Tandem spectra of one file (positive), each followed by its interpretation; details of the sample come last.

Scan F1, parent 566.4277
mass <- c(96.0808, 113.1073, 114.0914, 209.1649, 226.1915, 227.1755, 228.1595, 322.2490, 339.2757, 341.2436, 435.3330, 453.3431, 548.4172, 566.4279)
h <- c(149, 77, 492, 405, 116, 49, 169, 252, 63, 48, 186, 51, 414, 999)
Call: Tentatively O=C1CCCCCNC(=O)CCCCCNC(=O)CCCCCNC(=O)CCCCCNC(=O)CCCCCN1 (C30H55N5O5, [M+H]+). Retention 289 s.
Peak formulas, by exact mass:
  96.0808: C6H10N+
  113.1073: C6H13N2+
  114.0914: C6H12NO+
  209.1649: C12H21N2O+
  226.1915: C12H24N3O+
  227.1755: C12H23N2O2+
  228.1595: C12H22NO3+
  322.2490: C18H32N3O2+
  339.2757: C18H35N4O2+
  341.2436: C18H33N2O4+
  435.3330: C24H43N4O3+
  453.3431: C24H45N4O4+
  548.4172: C30H54N5O4+ loss of H2O
  566.4279: C30H56N5O5+ precursor
Structure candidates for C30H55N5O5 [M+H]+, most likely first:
  O=C1CCCCCNC(=O)CCCCCNC(=O)CCCCCNC(=O)CCCCCNC(=O)CCCCCN1 (58%)
  none of these (42%)

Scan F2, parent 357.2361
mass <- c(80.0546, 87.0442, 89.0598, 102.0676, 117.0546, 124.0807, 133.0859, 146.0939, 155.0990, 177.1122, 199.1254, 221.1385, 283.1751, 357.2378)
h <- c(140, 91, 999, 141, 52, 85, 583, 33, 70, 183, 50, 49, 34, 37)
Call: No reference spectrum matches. Formula: undetermined. Low-mass fragments fit 133.0859 C6H13O3+, 117.0546 C5H9O3+, 89.0598 C4H9O2+, 87.0442 C4H7O2+. Commonly read as 133.0859 (polyethylene glycol unit), 89.0598 (polyethylene glycol unit), though other structures fit. Retention 289 s.

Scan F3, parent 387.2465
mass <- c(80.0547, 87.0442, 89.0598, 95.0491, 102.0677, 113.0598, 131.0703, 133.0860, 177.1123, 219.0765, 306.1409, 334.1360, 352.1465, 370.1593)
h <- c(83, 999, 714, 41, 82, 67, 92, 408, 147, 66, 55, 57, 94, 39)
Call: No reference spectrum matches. Formula: undetermined. Low-mass fragments fit 133.0860 C6H13O3+, 131.0703 C6H11O3+, 113.0598 C6H9O2+, 89.0598 C4H9O2+, 87.0442 C4H7O2+. Commonly read as 133.0860 (polyethylene glycol unit), 89.0598 (polyethylene glycol unit), though other structures fit. Retention 290 s.

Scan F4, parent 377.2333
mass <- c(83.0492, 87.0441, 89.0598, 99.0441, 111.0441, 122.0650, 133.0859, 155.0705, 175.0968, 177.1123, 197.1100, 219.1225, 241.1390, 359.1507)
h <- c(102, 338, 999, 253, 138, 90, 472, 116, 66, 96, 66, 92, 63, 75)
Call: Best ion formula, uncertain: C22H33O5+. Retention 293 s.
Peak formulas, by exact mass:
  83.0492: C5H7O+
  87.0441: C4H7O2+
  99.0441: C5H7O2+
  111.0441: C6H7O2+
  155.0705: C8H11O3+
  175.0968: C8H15O4+
  219.1225: C10H19O5+

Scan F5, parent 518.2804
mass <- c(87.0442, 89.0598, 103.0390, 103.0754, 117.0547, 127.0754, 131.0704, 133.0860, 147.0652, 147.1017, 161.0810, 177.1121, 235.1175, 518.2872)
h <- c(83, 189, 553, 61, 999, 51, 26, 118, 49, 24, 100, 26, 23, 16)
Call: Tentatively COC(=O)COCCOCCOCCOCCOCCOCCOCCOCCOCC(=O)O (C21H40O13, [M+NH4]+). Class: Carboxylic acids and derivatives. Retention 294 s.
Peak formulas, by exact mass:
  87.0442: C4H7O2+
  89.0598: C4H9O2+
  103.0390: C4H7O3+
  103.0754: C5H11O2+
  117.0547: C5H9O3+
  127.0754: C7H11O2+
  133.0860: C6H13O3+
  147.0652: C6H11O4+
  161.0810: C7H13O4+
Structure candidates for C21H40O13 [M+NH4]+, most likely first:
  COC(=O)COCCOCCOCCOCCOCCOCCOCCOCCOCC(=O)O (67%)
  none of these (33%)

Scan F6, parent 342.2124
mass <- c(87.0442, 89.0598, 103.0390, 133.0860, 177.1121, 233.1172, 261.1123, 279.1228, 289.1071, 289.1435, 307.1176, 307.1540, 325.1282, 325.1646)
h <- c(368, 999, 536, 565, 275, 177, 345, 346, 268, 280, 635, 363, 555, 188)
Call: Likely formula C14H28O8 ([M+NH4]+, ion C14H32NO8+). Some main peaks are unassigned, so the spectrum may be mixed. Retention 294 s.

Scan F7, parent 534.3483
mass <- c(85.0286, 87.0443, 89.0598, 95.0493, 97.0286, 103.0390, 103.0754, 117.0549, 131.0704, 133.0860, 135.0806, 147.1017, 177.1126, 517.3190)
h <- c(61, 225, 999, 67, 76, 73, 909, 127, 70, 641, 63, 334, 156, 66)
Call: [M+NH4]+ of C23H48O12, probably COCCOCCOCCOCCOCCOCCOCCOCCOCCOCCOCCO. Class: Organooxygen compounds. Retention 295 s.
Peak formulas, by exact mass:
  85.0286: C4H5O2+
  87.0443: C4H7O2+
  89.0598: C4H9O2+
  95.0493: C6H7O+
  97.0286: C5H5O2+
  103.0390: C4H7O3+
  103.0754: C5H11O2+ (*CCOCCOC)
  117.0549: C5H9O3+
  131.0704: C6H11O3+
  133.0860: C6H13O3+
  135.0806: C9H11O+
  147.1017: C7H15O3+ (*CCOCCOCCOC)
  177.1126: C8H17O4+
Structure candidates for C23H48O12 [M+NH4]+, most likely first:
  COCCOCCOCCOCCOCCOCCOCCOCCOCCOCCOCCO (74%)
  none of these (26%)

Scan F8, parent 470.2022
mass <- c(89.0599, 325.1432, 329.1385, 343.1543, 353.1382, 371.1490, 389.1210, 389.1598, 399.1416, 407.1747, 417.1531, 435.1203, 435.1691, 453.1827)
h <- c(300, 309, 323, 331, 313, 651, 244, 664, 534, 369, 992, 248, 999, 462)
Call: Likely formula C22H28O10 ([M+NH4]+, ion C22H32NO10+). Retention 295 s.
Peak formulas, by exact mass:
  89.0599: C4H9O2+
  325.1432: C20H21O4+
  329.1385: C19H21O5+
  343.1543: C20H23O5+
  353.1382: C21H21O5+
  371.1490: C21H23O6+ loss of CH9NO4
  389.1598: C21H25O7+ loss of CH7NO3

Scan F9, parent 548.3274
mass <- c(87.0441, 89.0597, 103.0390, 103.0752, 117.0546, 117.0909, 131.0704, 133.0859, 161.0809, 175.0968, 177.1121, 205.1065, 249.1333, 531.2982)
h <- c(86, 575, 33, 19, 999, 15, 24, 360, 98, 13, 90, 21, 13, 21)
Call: [M+NH4]+ of C23H46O13, probably COC(=O)COCCOCCOCCOCCOCCOCCOCCOCCOCCOCCO. Class: Carboxylic acids and derivatives. Retention 297 s.
Peak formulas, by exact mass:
  87.0441: C4H7O2+
  89.0597: C4H9O2+ (*CCOCCO)
  117.0546: C5H9O3+
  133.0859: C6H13O3+ (*CCOCCOCCO)
  161.0809: C7H13O4+
  177.1121: C8H17O4+ (*CCOCCOCCOCCO)
Structure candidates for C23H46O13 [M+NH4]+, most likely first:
  COC(=O)COCCOCCOCCOCCOCCOCCOCCOCCOCCOCCO (73%)
  O=C(O)CCOCCOCCOCCOCCOCCOCCOCCOCCOCCOCCO (4%)
  none of these (23%)

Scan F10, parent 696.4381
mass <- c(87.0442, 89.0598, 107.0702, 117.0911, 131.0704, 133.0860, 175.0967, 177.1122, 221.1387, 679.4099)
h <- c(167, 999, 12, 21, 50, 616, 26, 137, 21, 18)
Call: [M+NH4]+ of C30H62O16, probably HO-PEG15-OH, OCCOCCOCCOCCOCCOCCOCCOCCOCCOCCOCCOCCOCCOCCOCCO. Retention 298 s.
Peak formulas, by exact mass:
  87.0442: C4H7O2+
  89.0598: C4H9O2+ (*CCOCCO)
  131.0704: C6H11O3+
  133.0860: C6H13O3+ (*CCOCCOCCO)
  177.1122: C8H17O4+ (*CCOCCOCCOCCO)
Structure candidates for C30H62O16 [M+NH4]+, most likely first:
  HO-PEG15-OH, OCCOCCOCCOCCOCCOCCOCCOCCOCCOCCOCCOCCOCCOCCOCCO (89%)
  none of these (11%)

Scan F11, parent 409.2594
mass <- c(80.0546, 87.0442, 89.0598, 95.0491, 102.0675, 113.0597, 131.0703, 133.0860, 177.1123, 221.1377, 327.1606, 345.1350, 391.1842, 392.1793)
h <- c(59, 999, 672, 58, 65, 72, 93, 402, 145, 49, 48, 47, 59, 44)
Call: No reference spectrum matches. Candidate ion formulas, none certain: C23H37O6+ (66% of fragment height). Low-mass fragments fit 133.0860 C6H13O3+, 131.0703 C6H11O3+, 113.0597 C6H9O2+, 95.0491 C6H7O+, 89.0598 C4H9O2+, 87.0442 C4H7O2+. Commonly read as 133.0860 (polyethylene glycol unit), 89.0598 (polyethylene glycol unit), though other structures fit. Retention 298 s.

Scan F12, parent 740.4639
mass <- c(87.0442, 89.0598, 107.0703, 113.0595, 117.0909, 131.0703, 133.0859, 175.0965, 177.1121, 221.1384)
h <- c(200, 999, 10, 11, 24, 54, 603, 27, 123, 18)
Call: [M+NH4]+ of C32H66O17, probably HO-PEG16-OH, OCCOCCOCCOCCOCCOCCOCCOCCOCCOCCOCCOCCOCCOCCOCCOCCO. Class: Organooxygen compounds. Retention 300 s.
Peak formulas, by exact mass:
  87.0442: C4H7O2+
  89.0598: C4H9O2+ (*CCOCCO)
  131.0703: C6H11O3+
  133.0859: C6H13O3+ (*CCOCCOCCO)
  177.1121: C8H17O4+ (*CCOCCOCCOCCO)
Structure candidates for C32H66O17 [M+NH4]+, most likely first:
  HO-PEG16-OH, OCCOCCOCCOCCOCCOCCOCCOCCOCCOCCOCCOCCOCCOCCOCCOCCO (84%)
  none of these (16%)

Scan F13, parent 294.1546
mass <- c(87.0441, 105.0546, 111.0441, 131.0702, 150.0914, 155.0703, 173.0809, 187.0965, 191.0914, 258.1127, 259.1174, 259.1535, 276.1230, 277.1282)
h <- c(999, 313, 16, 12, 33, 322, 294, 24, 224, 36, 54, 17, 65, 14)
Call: Tentatively 3R-[3R-(3R-Hydroxybutyryloxy)-butyryloxy)buteric acid, CC(O)CC(=O)OC(C)CC(=O)OC(C)CC(=O)O (C12H20O7, [M+NH4]+). Class: Carboxylic acids and derivatives. Retention 302 s.
Peak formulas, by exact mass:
  87.0441: C4H7O2+
  105.0546: C4H9O3+
  155.0703: C8H11O3+
  173.0809: C8H13O4+
  191.0914: C8H15O5+
  259.1174: C12H19O6+ loss of H2O + NH3
Structure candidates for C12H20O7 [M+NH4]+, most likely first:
  3R-[3R-(3R-Hydroxybutyryloxy)-butyryloxy)buteric acid, CC(O)CC(=O)OC(C)CC(=O)OC(C)CC(=O)O (70%)
  none of these (30%)

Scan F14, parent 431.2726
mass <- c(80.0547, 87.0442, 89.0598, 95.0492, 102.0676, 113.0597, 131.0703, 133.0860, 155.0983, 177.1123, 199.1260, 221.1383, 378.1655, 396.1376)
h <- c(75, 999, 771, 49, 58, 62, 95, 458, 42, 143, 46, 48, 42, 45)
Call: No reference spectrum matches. Formula: undetermined. Low-mass fragments fit 133.0860 C6H13O3+, 131.0703 C6H11O3+, 113.0597 C6H9O2+, 89.0598 C4H9O2+, 87.0442 C4H7O2+. Commonly read as 133.0860 (polyethylene glycol unit), 89.0598 (polyethylene glycol unit), though other structures fit. Retention 304 s.

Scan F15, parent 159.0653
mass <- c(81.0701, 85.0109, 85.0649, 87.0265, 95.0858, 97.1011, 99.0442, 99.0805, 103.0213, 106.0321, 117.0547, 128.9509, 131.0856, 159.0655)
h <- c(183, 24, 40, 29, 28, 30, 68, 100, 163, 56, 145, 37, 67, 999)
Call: Likely formula C7H10O4 ([M+H]+, ion C7H11O4+). Retention 305 s.
Peak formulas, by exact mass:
  81.0701: C6H9+ loss of CH2O4
  85.0649: C5H9O+ loss of C2H2O3
  99.0442: C5H7O2+ loss of C2H4O2
  117.0547: C5H9O3+ loss of C2H2O
  159.0655: C7H11O4+ precursor

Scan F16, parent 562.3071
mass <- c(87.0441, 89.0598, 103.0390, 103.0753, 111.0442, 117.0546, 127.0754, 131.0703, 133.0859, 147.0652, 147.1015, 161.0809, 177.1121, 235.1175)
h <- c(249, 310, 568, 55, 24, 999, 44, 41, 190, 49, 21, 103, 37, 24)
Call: Tentatively COC(=O)COCCOCCOCCOCCOCCOCCOCCOCCOCCOCC(=O)O (C23H44O14, [M+NH4]+). Class: Carboxylic acids and derivatives. Retention 306 s.
Peak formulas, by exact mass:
  87.0441: C4H7O2+
  89.0598: C4H9O2+
  103.0390: C4H7O3+
  103.0753: C5H11O2+
  117.0546: C5H9O3+
  127.0754: C7H11O2+
  131.0703: C6H11O3+
  133.0859: C6H13O3+
  147.0652: C6H11O4+
  161.0809: C7H13O4+
Structure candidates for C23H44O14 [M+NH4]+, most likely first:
  COC(=O)COCCOCCOCCOCCOCCOCCOCCOCCOCCOCC(=O)O (62%)
  none of these (38%)

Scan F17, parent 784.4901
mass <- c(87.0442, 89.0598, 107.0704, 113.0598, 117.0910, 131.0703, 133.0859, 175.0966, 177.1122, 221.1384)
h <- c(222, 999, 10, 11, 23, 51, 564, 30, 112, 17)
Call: [M+NH4]+ of C34H70O18, probably HO-PEG17-OH, OCCOCCOCCOCCOCCOCCOCCOCCOCCOCCOCCOCCOCCOCCOCCOCCOCCO. Class: Organooxygen compounds. Retention 307 s.
Peak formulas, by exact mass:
  87.0442: C4H7O2+
  89.0598: C4H9O2+ (*CCOCCO)
  131.0703: C6H11O3+
  133.0859: C6H13O3+ (*CCOCCOCCO)
  177.1122: C8H17O4+ (*CCOCCOCCOCCO)
Structure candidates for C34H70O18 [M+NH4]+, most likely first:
  HO-PEG17-OH, OCCOCCOCCOCCOCCOCCOCCOCCOCCOCCOCCOCCOCCOCCOCCOCCOCCO (87%)
  none of these (13%)

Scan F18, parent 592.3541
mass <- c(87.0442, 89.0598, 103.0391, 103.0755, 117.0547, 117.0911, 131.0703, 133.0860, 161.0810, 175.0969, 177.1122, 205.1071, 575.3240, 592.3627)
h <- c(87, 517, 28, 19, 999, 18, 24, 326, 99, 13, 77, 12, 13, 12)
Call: [M+NH4]+ of C25H50O14, probably COC(=O)COCCOCCOCCOCCOCCOCCOCCOCCOCCOCCOCCO. Class: Carboxylic acids and derivatives. Retention 307 s.
Peak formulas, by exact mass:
  87.0442: C4H7O2+
  89.0598: C4H9O2+ (*CCOCCO)
  117.0547: C5H9O3+
  133.0860: C6H13O3+ (*CCOCCOCCO)
  161.0810: C7H13O4+
  177.1122: C8H17O4+ (*CCOCCOCCOCCO)
Structure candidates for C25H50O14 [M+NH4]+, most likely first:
  COC(=O)COCCOCCOCCOCCOCCOCCOCCOCCOCCOCCOCCO (74%)
  none of these (26%)

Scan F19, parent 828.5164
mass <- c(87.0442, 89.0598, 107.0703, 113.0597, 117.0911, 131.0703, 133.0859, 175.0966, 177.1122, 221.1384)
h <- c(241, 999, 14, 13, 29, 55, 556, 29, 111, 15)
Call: [M+NH4]+ of C36H74O19, probably OCCOCCOCCOCCOCCOCCOCCOCCOCCOCCOCCOCCOCCOCCOCCOCCOCCOCCO. Retention 313 s.
Peak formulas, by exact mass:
  87.0442: C4H7O2+
  89.0598: C4H9O2+ (*CCOCCO)
  131.0703: C6H11O3+
  133.0859: C6H13O3+ (*CCOCCOCCO)
  177.1122: C8H17O4+ (*CCOCCOCCOCCO)
Structure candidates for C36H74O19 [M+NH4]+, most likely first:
  OCCOCCOCCOCCOCCOCCOCCOCCOCCOCCOCCOCCOCCOCCOCCOCCOCCOCCO (70%)
  none of these (30%)

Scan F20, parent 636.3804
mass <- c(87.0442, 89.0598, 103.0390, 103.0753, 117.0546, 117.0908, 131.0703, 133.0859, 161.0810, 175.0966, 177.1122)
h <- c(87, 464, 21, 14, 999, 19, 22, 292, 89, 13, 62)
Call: [M+NH4]+ of C27H54O15, probably COC(=O)COCCOCCOCCOCCOCCOCCOCCOCCOCCOCCOCCOCCO. Class: Carboxylic acids and derivatives. Retention 318 s.
Peak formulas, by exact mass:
  87.0442: C4H7O2+
  89.0598: C4H9O2+ (*CCOCCO)
  117.0546: C5H9O3+
  133.0859: C6H13O3+ (*CCOCCOCCO)
  161.0810: C7H13O4+
  177.1122: C8H17O4+ (*CCOCCOCCOCCO)
Structure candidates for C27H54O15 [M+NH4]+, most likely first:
  COC(=O)COCCOCCOCCOCCOCCOCCOCCOCCOCCOCCOCCOCCO (74%)
  O=C(O)CCOCCOCCOCCOCCOCCOCCOCCOCCOCCOCCOCCOCCO (6%)
  none of these (20%)

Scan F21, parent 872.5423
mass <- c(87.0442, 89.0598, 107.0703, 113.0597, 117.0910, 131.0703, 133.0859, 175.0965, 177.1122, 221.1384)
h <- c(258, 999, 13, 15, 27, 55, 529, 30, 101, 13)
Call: [M+NH4]+ of C38H78O20, probably OCCOCCOCCOCCOCCOCCOCCOCCOCCOCCOCCOCCOCCOCCOCCOCCOCCOCCOCCO. Retention 320 s.
Peak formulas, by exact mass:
  87.0442: C4H7O2+
  89.0598: C4H9O2+ (*CCOCCO)
  131.0703: C6H11O3+
  133.0859: C6H13O3+ (*CCOCCOCCO)
  177.1122: C8H17O4+ (*CCOCCOCCOCCO)
Structure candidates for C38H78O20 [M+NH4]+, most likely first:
  OCCOCCOCCOCCOCCOCCOCCOCCOCCOCCOCCOCCOCCOCCOCCOCCOCCOCCOCCO (73%)
  none of these (27%)

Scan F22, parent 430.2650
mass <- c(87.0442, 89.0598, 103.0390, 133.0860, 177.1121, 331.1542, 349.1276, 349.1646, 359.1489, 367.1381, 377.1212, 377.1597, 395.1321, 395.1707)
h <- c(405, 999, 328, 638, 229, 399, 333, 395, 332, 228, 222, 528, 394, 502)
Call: Best ion formula, uncertain: C18H40NO10+. This scan alone may not settle the call. Some main peaks are unassigned, so the spectrum may be mixed. Retention 325 s.

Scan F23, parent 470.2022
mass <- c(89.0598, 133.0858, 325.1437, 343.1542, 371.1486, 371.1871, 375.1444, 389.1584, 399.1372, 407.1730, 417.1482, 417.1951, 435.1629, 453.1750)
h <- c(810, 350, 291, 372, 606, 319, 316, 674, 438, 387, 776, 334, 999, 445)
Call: Likely formula C22H28O10 ([M+NH4]+, ion C22H32NO10+). Retention 325 s.
Peak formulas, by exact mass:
  89.0598: C4H9O2+
  133.0858: C6H13O3+
  325.1437: C20H21O4+
  343.1542: C20H23O5+
  371.1486: C21H23O6+ loss of CH9NO4
  375.1444: C20H23O7+ loss of C2H9NO3
  453.1750: C22H29O10+ loss of NH3

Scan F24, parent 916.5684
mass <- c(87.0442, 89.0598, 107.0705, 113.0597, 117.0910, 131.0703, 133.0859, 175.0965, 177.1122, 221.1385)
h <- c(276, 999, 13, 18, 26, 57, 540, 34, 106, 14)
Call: [M+NH4]+ of C40H82O21, probably OCCOCCOCCOCCOCCOCCOCCOCCOCCOCCOCCOCCOCCOCCOCCOCCOCCOCCOCCOCCO. Class: Organooxygen compounds. Retention 326 s.
Peak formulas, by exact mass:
  87.0442: C4H7O2+
  89.0598: C4H9O2+ (*CCOCCO)
  131.0703: C6H11O3+
  133.0859: C6H13O3+ (*CCOCCOCCO)
  177.1122: C8H17O4+ (*CCOCCOCCOCCO)
Structure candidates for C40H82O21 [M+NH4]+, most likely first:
  OCCOCCOCCOCCOCCOCCOCCOCCOCCOCCOCCOCCOCCOCCOCCOCCOCCOCCOCCOCCO (77%)
  none of these (23%)

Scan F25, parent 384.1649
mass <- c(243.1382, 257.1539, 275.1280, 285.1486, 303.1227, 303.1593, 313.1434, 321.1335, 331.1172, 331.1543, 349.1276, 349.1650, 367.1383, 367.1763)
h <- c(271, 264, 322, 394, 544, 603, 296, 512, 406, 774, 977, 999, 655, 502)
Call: Likely formula C18H22O8 ([M+NH4]+, ion C18H26NO8+). Retention 327 s.
Peak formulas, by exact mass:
  243.1382: C16H19O2+
  257.1539: C17H21O2+
  275.1280: C16H19O4+
  303.1227: C17H19O5+ loss of CH7NO3
  321.1335: C17H21O6+ loss of CH5NO2
  331.1172: C18H19O6+ loss of 2 H2O + NH3
  349.1276: C18H21O7+ loss of H2O + NH3
  367.1383: C18H23O8+ loss of NH3

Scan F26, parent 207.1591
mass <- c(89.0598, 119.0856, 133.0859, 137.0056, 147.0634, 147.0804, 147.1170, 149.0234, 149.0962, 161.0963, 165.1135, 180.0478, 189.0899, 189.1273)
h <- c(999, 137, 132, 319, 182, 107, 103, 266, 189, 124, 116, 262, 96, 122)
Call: Tentatively Triethylene glycol monobutyl ether, CCCCOCCOCCOCCO or a related isomer (C10H22O4, [M+H]+). Retention 329 s.

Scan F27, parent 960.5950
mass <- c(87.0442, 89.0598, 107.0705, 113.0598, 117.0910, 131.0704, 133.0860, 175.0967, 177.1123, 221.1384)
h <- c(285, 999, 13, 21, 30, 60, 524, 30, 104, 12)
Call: [M+NH4]+ of C42H86O22, probably OCCOCCOCCOCCOCCOCCOCCOCCOCCOCCOCCOCCOCCOCCOCCOCCOCCOCCOCCOCCOCCO. Class: Organooxygen compounds. Retention 331 s.
Peak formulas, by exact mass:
  87.0442: C4H7O2+
  89.0598: C4H9O2+ (*CCOCCO)
  131.0704: C6H11O3+
  133.0860: C6H13O3+ (*CCOCCOCCO)
  177.1123: C8H17O4+ (*CCOCCOCCOCCO)
Structure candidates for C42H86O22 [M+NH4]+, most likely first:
  OCCOCCOCCOCCOCCOCCOCCOCCOCCOCCOCCOCCOCCOCCOCCOCCOCCOCCOCCOCCOCCO (77%)
  none of these (23%)

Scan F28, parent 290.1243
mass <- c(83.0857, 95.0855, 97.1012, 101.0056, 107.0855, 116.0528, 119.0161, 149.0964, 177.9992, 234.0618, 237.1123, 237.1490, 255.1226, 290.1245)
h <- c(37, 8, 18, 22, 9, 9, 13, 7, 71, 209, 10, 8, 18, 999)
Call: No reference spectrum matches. Candidate ion formulas, none certain: C13H24NO2S2+ (75% of fragment height). Top candidate: [M+H]+ of C13H23NO2S2. Under C13H24NO2S2+: main product ions: 234.0618 C9H16NO2S2+, 177.9992 C5H8NO2S2+, 119.0161 C4H7O2S+, 116.0528 C5H10NS+, 107.0855 C8H11+, 101.0056 C4H5OS+, 97.1012 C7H13+, 83.0857 C6H11+. Neutral losses: C4H8 to 234.0618. Retention 333 s.

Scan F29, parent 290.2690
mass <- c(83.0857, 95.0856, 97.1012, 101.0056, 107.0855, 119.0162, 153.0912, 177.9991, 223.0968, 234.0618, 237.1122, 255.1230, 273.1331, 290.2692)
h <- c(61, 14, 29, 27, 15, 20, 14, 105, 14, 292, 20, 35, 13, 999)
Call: Best ion formula, uncertain: C16H36NO3+. This scan alone may not settle the call. Retention 334 s.

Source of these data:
Source given for the study: environmental samples
Mass spectrometer: Q Exactive
Study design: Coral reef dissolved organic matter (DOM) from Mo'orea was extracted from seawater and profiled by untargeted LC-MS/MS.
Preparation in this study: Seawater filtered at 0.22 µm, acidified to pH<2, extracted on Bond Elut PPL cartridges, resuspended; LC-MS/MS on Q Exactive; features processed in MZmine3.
Material: seawater DOM (PPL extract)
Method: Q Exactive LC-MS/MS, PPL extract
Setting: coral reef, Mo'orea
Project: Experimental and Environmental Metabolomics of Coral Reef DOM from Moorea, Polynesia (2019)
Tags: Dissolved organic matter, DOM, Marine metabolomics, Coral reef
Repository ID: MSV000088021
